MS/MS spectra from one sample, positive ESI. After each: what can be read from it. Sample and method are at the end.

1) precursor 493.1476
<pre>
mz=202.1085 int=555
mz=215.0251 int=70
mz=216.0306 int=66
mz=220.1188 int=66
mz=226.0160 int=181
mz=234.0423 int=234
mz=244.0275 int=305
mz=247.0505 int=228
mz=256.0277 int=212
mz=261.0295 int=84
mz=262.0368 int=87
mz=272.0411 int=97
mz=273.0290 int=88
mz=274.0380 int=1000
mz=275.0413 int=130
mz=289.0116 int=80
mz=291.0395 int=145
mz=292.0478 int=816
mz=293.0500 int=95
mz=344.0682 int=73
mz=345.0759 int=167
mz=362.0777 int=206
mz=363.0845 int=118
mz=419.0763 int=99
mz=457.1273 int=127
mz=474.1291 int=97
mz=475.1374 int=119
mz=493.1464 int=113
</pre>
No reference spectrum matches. Formula candidates: C22H25N2O11+ (score 0.35, explains 100%). Neutral losses: H2O to 475.1374, 2 H2O to 457.1273. RT 0.6 min.

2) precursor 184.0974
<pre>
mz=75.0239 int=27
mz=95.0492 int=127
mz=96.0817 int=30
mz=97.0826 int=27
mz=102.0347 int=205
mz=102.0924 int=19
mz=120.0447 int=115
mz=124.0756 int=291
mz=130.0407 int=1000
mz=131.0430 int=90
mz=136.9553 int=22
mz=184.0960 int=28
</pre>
Tentative composition C9H14NO3+. (p = 0.55). RT 0.7 min.
Assigned peaks: 95.0492 C6H7O+ (loss of C3H7NO2); 102.0347 C7H4N+ (loss of C2H10O3); 120.0447 C7H6NO+ (loss of C2H8O2); 124.0756 C7H10NO+ (loss of C2H4O2); 184.0960 precursor

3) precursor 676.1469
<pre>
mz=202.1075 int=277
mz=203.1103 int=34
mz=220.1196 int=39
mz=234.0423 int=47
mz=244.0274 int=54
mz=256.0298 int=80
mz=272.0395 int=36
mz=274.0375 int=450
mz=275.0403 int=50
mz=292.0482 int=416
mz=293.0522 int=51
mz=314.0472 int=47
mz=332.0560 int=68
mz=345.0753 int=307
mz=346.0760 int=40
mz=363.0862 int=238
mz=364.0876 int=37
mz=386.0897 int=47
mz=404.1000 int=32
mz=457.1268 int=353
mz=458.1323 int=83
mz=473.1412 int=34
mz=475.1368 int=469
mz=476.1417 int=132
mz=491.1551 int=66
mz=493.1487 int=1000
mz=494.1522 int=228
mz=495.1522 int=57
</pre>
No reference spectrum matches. Formula candidates: C30H30NO17+ (score 0.10, explains 97%). RT 0.7 min.

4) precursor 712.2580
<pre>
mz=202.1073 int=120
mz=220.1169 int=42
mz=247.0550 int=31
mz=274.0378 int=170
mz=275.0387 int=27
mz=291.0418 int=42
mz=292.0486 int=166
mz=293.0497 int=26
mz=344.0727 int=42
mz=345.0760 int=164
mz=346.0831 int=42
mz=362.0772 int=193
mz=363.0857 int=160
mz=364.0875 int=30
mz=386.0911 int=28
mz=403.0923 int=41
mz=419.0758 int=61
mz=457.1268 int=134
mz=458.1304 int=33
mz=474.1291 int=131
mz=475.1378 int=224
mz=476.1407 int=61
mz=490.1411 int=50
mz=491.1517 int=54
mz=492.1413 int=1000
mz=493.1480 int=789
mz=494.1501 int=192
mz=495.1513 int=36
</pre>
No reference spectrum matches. Formula candidates: C43H38NO9+ (score 0.09, explains 97%). RT 0.7 min.

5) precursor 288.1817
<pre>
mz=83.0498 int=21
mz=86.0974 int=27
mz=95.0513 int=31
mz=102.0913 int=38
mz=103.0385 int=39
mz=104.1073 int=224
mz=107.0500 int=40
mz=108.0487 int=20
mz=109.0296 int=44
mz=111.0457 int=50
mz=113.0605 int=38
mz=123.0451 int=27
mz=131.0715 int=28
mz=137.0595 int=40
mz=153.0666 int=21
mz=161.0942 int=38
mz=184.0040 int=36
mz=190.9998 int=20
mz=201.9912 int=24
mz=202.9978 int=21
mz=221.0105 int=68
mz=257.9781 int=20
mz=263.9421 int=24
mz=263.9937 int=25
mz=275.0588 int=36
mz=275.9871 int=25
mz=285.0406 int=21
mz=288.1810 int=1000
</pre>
Tentative composition C14H26NO5+. (p = 0.86). RT 0.7 min.
Assigned peaks: 83.0498 C5H7O+; 86.0974 C5H12N+; 102.0913 C5H12NO+; 103.0385 C4H7O3+; 104.1073 C5H14NO+; 107.0500 C7H7O+; 109.0296 C6H5O2+; 111.0457 C6H7O2+; 113.0605 C6H9O2+; 123.0451 C7H7O2+; 131.0715 C6H11O3+; 137.0595 C8H9O2+; 288.1810 precursor

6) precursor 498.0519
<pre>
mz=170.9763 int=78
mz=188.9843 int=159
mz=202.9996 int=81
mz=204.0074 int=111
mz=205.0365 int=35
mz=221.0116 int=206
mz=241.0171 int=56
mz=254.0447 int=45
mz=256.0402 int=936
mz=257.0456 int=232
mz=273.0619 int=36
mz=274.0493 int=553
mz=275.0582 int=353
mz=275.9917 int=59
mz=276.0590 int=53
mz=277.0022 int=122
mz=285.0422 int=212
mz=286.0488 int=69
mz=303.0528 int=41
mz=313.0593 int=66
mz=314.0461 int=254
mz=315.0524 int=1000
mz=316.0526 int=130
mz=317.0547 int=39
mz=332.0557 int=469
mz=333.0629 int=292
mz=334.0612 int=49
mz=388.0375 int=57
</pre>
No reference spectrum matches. Formula candidates: C20H20NO10S2+ (score 0.24, explains 100%). RT 0.7 min.

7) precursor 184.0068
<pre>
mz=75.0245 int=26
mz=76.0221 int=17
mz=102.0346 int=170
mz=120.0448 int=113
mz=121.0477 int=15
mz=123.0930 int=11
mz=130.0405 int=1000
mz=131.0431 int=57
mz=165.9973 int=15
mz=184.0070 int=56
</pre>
Ion formula C7H6NO3S+; adduct and structure open. Some main peaks are unassigned, so the spectrum may be mixed. RT 0.7 min.

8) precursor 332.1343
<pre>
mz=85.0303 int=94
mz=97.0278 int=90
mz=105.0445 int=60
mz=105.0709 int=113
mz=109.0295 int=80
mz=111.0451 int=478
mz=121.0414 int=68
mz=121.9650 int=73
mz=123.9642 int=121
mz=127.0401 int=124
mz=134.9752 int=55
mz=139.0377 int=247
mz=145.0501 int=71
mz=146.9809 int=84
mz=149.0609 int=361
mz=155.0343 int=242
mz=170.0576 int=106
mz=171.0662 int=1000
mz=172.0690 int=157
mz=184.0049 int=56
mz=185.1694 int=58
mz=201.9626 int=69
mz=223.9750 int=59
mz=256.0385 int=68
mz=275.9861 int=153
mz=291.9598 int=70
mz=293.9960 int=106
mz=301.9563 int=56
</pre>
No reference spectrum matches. Formula candidates: C14H22NO8+ (score 0.37, explains 70%). Fragments with one fitting formula: 105.0709 C8H9+, 85.0303 C4H5O2+. RT 0.8 min.

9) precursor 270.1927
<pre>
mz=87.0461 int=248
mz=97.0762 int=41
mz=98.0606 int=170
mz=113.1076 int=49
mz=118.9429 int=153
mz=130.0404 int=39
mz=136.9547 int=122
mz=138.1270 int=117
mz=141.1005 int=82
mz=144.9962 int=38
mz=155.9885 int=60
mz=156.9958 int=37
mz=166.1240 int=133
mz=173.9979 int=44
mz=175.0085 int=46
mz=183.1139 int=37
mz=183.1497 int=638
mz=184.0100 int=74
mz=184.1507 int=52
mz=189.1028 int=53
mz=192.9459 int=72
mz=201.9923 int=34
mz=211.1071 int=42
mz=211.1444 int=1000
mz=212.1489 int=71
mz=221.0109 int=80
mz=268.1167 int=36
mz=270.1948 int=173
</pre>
[M+H]+ of C12H23N5O2; a weak lead is cyclo(L-Leu-Arg), CC(C)CC1NC(=O)C(CCCNC(=N)N)NC1=O or something close to it. Class: Carboxylic acids and derivatives. (p = 0.58). RT 0.8 min.
Ranked candidates for C12H23N5O2 [M+H]+: cyclo(L-Leu-Arg), CC(C)CC1NC(=O)C(CCCNC(=N)N)NC1=O, p=58%; CCC(C)C1NC(=O)C(CCCNC(=N)N)NC1=O (in silico), p=5%; not listed, p=37%
Assigned peaks: 97.0762 C5H9N2+; 98.0606 C5H8NO+; 113.1076 C6H13N2+; 138.1270 C9H16N+; 166.1240 C10H16NO+; 183.1497 C10H19N2O+ (loss of C2H5N3O); 211.1444 C11H19N2O2+ (loss of CH5N3); 270.1948 precursor

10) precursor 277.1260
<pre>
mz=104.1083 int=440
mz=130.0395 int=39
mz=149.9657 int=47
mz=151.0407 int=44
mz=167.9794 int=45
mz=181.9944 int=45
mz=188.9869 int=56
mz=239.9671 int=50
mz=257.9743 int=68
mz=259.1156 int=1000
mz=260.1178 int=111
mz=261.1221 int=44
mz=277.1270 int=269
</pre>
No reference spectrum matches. Formula: undetermined. Neutral losses: H2O to 259.1156. Fragments with one fitting formula: 104.1083 C5H14NO+. RT 0.8 min.

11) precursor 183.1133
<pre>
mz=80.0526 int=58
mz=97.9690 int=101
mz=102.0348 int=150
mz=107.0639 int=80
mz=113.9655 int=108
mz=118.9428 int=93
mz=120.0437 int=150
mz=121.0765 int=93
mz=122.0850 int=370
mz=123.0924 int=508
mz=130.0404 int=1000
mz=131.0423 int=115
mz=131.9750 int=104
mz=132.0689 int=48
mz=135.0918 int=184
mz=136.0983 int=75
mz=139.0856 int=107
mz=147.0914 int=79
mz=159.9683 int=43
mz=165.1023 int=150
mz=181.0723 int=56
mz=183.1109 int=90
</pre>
Likely formula C9H14N2O2 ([M+H]+, ion C9H15N2O2+). (p = 0.78). RT 0.9 min.
Assigned peaks: 102.0348 C7H4N+ (loss of C2H11NO2); 120.0437 C7H6NO+ (loss of C2H9NO); 121.0765 C7H9N2+ (loss of C2H6O2); 123.0924 C7H11N2+ (loss of C2H4O2); 135.0918 C8H11N2+ (loss of CH4O2); 139.0856 C7H11N2O+ (loss of C2H4O); 147.0914 C9H11N2+ (loss of 2 H2O); 165.1023 C9H13N2O+ (loss of H2O)

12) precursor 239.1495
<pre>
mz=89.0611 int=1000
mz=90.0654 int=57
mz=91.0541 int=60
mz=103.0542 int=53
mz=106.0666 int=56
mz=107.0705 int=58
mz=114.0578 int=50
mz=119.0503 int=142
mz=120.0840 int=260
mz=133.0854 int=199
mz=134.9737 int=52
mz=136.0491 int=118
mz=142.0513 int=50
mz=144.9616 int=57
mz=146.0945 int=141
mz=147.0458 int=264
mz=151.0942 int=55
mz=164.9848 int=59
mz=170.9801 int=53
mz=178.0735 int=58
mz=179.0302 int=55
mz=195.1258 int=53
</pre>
Likely formula C10H22O6 ([M+H]+, ion C10H23O6+). (p = 0.81). RT 1.0 min.
Ranked candidates for C10H22O6 [M+H]+: pentaethylene glycol, OCCOCCOCCOCCOCCO, p=36%; 2-[2-[1-[2-(2-hydroxyethoxy)ethoxy]ethoxy]ethoxy]ethanol, CC(OCCOCCO)OCCOCCO, p=5%; not listed, p=59%
Assigned peaks: 89.0611 C4H9O2+; 91.0541 C7H7+; 103.0542 C8H7+; 107.0705 C4H11O3+; 119.0503 C8H7O+; 133.0854 C6H13O3+

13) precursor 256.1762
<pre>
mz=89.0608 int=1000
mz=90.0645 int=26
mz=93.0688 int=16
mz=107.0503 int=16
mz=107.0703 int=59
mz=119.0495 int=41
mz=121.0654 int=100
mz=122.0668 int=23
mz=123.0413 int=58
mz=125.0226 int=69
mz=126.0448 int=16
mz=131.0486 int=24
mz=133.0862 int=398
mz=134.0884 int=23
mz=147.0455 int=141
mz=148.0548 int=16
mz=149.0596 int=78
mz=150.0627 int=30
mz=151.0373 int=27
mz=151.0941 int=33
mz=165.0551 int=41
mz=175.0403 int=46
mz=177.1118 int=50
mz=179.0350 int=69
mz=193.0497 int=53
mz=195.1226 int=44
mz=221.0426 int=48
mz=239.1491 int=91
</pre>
[M+NH4]+ of C10H22O6; best candidate, uncertain: pentaethylene glycol, OCCOCCOCCOCCOCCO. Class: Organooxygen compounds. (p = 0.54). RT 1.0 min.
Ranked candidates for C10H22O6 [M+NH4]+: pentaethylene glycol, OCCOCCOCCOCCOCCO, p=54%; not listed, p=46%
Assigned peaks: 89.0608 C4H9O2+; 107.0703 C4H11O3+; 119.0495 C8H7O+; 121.0654 C8H9O+; 133.0862 C6H13O3+; 177.1118 C8H17O4+ (loss of C2H9NO2); 195.1226 C8H19O5+ (loss of C2H7NO); 239.1491 C10H23O6+ (loss of NH3)

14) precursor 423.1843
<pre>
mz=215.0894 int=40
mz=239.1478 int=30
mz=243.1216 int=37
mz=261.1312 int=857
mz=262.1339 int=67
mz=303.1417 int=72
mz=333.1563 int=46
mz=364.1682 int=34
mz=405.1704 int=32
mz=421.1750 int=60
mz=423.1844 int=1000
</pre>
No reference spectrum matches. Formula candidates: C22H31O6S+ (score 0.64, explains 91%). If C22H31O6S+: assigned ions: 333.1563 C19H25O3S+, 261.1312 C16H21OS+, 215.0894 C14H15S+. Neutral losses: C6H10O5 to 261.1312. RT 1.5 min.

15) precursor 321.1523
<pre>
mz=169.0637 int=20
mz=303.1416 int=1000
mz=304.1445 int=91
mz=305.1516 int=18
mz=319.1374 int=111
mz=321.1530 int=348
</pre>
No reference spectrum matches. Formula candidates: C21H21O3+ (score 0.51, explains 76%); C18H25O3S+ (score 0.30, explains 77%); C12H26NaO8+ (score 0.17, explains 77%). Top candidate: [M+H]+ of C21H20O3. Neutral losses: H2O to 303.1416. RT 1.8 min.

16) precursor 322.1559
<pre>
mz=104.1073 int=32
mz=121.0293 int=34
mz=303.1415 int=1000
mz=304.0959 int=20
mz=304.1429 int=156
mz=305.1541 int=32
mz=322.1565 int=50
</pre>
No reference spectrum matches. Formula candidates: C18H25ClNO2+ (score 0.39, explains 74%). RT 1.8 min.

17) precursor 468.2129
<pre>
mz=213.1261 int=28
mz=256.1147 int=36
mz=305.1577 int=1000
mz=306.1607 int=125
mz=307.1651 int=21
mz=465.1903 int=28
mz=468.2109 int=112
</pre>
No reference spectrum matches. Formula candidates: C25H30N3O6+ (score 0.26, explains 100%). RT 2.0 min.

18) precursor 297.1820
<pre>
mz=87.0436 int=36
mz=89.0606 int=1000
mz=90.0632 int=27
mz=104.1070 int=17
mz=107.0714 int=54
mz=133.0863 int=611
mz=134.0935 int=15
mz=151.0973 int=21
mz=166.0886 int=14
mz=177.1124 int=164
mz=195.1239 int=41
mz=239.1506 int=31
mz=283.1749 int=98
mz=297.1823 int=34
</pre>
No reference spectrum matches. Formula candidates: C13H30O5P+ (score 0.15, explains 77%). Fragments with one fitting formula: 89.0606 C4H9O2+. RT 2.2 min.

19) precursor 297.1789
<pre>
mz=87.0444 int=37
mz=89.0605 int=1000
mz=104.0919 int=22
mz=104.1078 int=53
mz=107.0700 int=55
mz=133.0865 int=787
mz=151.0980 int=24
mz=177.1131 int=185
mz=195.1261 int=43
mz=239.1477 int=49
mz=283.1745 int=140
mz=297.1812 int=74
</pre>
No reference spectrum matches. Formula candidates: C15H25N2O4+ (score 0.10, explains 82%). Fragments with one fitting formula: 107.0700 C4H11O3+, 104.1078 C5H14NO+, 89.0605 C4H9O2+. RT 2.3 min.

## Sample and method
Source given for the study: food metagenome
Acquired on: maXis
Sample: extract: ethanol; method: C18 RP-UHPLC, positive mode, maXis Impact
Study: GFOP - Food - Plate8 normalLQ
MassIVE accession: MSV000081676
